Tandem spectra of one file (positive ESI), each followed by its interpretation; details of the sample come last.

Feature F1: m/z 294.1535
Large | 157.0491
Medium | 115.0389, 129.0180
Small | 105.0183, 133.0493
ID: Likely Triethyl citrate, CCOC(=O)CC(O)(CC(=O)OCC)C(=O)OCC (C12H20O7, [M+NH4]+). (p = 0.88). tR 6.7 min.
Peaks: 105.0183 C3H5O4+; 115.0389 C5H7O3+; 129.0180 C5H5O4+; 133.0493 C5H9O4+; 157.0491 C7H9O4+
Possible structures for C12H20O7 [M+NH4]+ (probability): Triethyl citrate, CCOC(=O)CC(O)(CC(=O)OCC)C(=O)OCC, p=88%; something else, p=12%

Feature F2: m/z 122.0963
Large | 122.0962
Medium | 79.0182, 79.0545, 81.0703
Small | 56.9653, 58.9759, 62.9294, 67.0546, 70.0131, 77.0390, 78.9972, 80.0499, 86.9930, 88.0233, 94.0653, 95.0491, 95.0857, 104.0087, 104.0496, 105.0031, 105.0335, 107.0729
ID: The ion is C8H12N+. A better scan would help confirm this. (p = 0.91). tR 6.8 min.
Peaks: 67.0546 C5H7+ (C3H5N lost); 77.0390 C6H5+ (C2H7N lost); 79.0545 C6H7+ (C2H5N lost); 80.0499 C5H6N+ (C3H6 lost); 81.0703 C6H9+ (C2H3N lost); 94.0653 C6H8N+ (C2H4 lost); 95.0857 C7H11+ (HCN lost); 107.0729 C7H9N+•; 122.0962 precursor

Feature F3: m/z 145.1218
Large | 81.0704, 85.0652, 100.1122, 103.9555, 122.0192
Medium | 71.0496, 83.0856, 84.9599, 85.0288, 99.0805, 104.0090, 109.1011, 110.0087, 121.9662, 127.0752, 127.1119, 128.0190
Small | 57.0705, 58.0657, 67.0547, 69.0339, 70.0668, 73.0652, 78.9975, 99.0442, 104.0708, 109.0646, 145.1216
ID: C8H17O2+; most likely C8H16O2 as [M+H]+. No structure assigned. Some main peaks are unassigned, so the spectrum may be mixed. tR 6.8 min.

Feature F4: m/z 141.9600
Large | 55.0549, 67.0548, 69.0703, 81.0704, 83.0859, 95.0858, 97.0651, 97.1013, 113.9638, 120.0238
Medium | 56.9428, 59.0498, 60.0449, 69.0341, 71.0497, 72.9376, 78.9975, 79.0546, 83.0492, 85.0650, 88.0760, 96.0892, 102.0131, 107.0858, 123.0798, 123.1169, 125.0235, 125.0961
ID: Unknown. tR 6.8 min.

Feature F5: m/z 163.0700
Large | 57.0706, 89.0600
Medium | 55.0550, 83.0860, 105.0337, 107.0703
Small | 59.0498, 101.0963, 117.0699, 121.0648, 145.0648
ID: By mass alone: 107.0703 C4H11O3+, 89.0600 C4H9O2+. Commonly read as 89.0600 (polyethylene glycol unit), though other structures fit. tR 6.8 min.

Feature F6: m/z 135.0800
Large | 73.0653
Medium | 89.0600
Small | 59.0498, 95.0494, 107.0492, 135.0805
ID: The ion is C9H11O+. tR 6.8 min.

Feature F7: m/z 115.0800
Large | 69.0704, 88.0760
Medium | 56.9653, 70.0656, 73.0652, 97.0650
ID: Unknown. tR 6.8 min.

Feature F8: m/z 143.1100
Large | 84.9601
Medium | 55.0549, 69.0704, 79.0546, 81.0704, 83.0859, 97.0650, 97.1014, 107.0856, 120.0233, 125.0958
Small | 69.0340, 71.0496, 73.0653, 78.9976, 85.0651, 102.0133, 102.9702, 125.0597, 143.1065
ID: No annotation. tR 6.8 min.

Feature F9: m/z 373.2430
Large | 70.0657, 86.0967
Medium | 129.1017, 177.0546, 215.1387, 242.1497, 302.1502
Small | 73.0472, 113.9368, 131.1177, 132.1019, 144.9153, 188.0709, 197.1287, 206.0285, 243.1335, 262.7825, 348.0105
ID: Tentative composition C17H33N4O5+. (p = 0.57). tR 6.9 min.
Peaks: 70.0657 C4H8N+; 86.0967 C5H12N+; 129.1017 C6H13N2O+; 131.1177 C6H15N2O+; 132.1019 C6H14NO2+; 177.0546 C10H9O3+; 188.0709 C11H10NO2+; 197.1287 C10H17N2O2+; 215.1387 C10H19N2O3+; 242.1497 C11H20N3O3+; 243.1335 C11H19N2O4+
Possible structures for C17H32N4O5 [M+H]+ (probability): CCC(C)C(N)C(=O)NC(CCC(=O)O)C(=O)NC(C(N)=O)C(C)CC (in silico), p=9%; Leu-Gln-Ile, CCC(C)C(NC(=O)C(CCC(N)=O)NC(=O)C(N)CC(C)C)C(=O)O, p=4%; Leu-Gln-Leu, CC(C)CC(N)C(=O)NC(CCC(N)=O)C(=O)NC(CC(C)C)C(=O)O, p=3%; something else, p=84%

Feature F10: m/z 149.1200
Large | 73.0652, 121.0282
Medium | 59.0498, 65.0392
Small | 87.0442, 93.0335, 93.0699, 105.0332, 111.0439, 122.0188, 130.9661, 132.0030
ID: Not annotated. tR 6.9 min.

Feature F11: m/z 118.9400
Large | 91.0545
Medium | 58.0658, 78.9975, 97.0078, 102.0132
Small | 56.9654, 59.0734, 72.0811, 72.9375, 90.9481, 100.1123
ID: Not annotated. tR 6.9 min.

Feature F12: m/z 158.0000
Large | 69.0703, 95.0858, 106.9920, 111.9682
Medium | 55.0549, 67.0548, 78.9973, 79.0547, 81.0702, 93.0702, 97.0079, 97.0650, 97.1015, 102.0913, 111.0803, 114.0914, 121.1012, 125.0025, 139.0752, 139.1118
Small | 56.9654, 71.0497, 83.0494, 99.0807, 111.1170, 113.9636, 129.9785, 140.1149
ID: Unknown. tR 6.9 min.

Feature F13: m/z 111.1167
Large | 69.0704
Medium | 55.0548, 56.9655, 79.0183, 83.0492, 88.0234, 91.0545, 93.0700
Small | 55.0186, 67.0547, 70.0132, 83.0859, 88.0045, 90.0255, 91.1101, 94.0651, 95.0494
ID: The ion is C8H15+. A better scan would help confirm this. tR 6.9 min.

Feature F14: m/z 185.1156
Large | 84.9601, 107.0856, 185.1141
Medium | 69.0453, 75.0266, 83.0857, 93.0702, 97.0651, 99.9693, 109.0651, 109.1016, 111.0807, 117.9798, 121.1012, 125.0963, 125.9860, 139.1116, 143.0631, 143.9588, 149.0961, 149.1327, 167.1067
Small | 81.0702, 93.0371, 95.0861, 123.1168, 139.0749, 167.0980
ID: Tentative composition C10H17O3+. A better scan would help confirm this. Some main peaks are unassigned, so the spectrum may be mixed. tR 6.9 min.

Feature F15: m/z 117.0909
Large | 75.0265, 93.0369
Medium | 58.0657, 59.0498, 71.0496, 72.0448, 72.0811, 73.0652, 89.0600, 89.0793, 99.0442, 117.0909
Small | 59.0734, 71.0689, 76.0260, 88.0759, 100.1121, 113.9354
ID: C6H13O2+; most likely C6H12O2 as [M+H]+. No structure assigned. Some main peaks are unassigned, so the spectrum may be mixed. tR 6.9 min.

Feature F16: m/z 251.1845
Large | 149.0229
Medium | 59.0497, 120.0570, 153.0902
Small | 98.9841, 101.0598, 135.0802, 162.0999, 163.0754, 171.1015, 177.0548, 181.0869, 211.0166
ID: By mass alone: 59.0497 C3H7O+. tR 6.9 min.

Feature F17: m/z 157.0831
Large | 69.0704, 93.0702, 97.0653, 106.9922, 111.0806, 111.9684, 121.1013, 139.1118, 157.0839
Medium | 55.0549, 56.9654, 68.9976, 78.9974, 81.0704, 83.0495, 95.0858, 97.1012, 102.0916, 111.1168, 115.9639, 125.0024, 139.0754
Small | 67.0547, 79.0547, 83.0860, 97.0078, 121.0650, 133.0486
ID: Tentative composition C6H14NaO3+. This ion alone may not settle the call. Some main peaks are unassigned, so the spectrum may be mixed. tR 6.9 min.

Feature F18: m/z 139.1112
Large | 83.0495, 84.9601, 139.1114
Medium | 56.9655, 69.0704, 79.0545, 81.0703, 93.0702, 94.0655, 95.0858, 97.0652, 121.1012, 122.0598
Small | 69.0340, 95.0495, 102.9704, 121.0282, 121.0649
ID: The ion is C9H15O+. (p = 1.00). tR 6.9 min.
Peaks: 69.0704 C5H9+ (C4H6O lost); 79.0545 C6H7+ (C3H8O lost); 81.0703 C6H9+ (C3H6O lost); 83.0495 C5H7O+ (C4H8 lost); 93.0702 C7H9+ (C2H6O lost); 95.0858 C7H11+ (C2H4O lost); 97.0652 C6H9O+ (C3H6 lost); 121.1012 C9H13+ (H2O lost); 139.1114 precursor
Possible structures for C9H14O [M+H]+ (probability): Trans,cis-2,6-Nonadienal, CCC=CCCC=CC=O, p=14%; 7-methyloct-6-en-1-yn-3-ol, C#CC(O)CCC=C(C)C, p=5%; CC(C)C1C=CC(=O)CC1, p=5%; something else, p=76%

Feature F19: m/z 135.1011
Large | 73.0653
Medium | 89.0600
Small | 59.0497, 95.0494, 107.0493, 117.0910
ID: Likely 2-(2-Ethoxyethoxy)ethanol, CCOCCOCCO (C6H14O3, [M+H]+). (p = 0.80). tR 7.0 min.
Peaks: 59.0497 C3H7O+ (C3H8O2 lost); 73.0653 C4H9O+ (*CCOCC); 89.0600 C4H9O2+ (C2H6O lost); 117.0910 C6H13O2+ (H2O lost)
Possible structures for C6H14O3 [M+H]+ (probability): 2-(2-Ethoxyethoxy)ethanol, CCOCCOCCO, p=80%; something else, p=20%

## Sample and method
The study covers: Bacteria, Fungi
Instrument: Q Exactive Plus
Study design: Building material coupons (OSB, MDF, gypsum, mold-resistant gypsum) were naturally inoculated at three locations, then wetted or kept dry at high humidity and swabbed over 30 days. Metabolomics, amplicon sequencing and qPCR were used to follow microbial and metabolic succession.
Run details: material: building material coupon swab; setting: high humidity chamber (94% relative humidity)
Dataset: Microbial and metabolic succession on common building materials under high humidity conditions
Tags: metabolomics, built environment
